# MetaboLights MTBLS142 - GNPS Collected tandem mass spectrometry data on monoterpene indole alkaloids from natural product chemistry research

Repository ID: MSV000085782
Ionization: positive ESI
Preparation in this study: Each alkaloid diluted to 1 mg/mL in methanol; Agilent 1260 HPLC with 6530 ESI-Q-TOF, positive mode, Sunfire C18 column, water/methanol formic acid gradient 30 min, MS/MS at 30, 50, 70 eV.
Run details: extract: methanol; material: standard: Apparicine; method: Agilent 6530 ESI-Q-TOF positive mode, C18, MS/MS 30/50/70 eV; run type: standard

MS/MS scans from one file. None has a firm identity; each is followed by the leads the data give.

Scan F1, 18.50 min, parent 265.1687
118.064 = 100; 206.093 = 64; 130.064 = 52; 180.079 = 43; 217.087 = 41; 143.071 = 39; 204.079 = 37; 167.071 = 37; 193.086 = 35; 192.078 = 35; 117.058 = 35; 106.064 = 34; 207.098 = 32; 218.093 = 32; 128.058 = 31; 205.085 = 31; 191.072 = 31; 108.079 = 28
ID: Ion C18H21N2+, likely [M+H]+ of C18H20N2; structure open. Some main peaks are unassigned, so the spectrum may be mixed.

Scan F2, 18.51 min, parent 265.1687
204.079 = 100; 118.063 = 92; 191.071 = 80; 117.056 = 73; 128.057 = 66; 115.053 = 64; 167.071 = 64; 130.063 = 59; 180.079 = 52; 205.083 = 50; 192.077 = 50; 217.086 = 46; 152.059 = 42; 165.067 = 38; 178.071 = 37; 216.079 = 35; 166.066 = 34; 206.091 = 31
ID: Ion C18H21N2+, likely [M+H]+ of C18H20N2; structure open. Some main peaks are unassigned, so the spectrum may be mixed.

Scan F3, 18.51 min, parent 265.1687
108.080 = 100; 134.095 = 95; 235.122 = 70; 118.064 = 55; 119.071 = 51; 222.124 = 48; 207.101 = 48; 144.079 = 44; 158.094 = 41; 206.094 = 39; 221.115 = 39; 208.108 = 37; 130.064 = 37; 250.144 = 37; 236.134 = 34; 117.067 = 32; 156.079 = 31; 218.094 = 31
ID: Best structure, with high confidence: Apparicine, C=C1c2[nH]c3ccccc3c2CN2CCC1C(=CC)C2 (C18H20N2, [M+H]+). Some main peaks are unassigned, so the spectrum may be mixed.
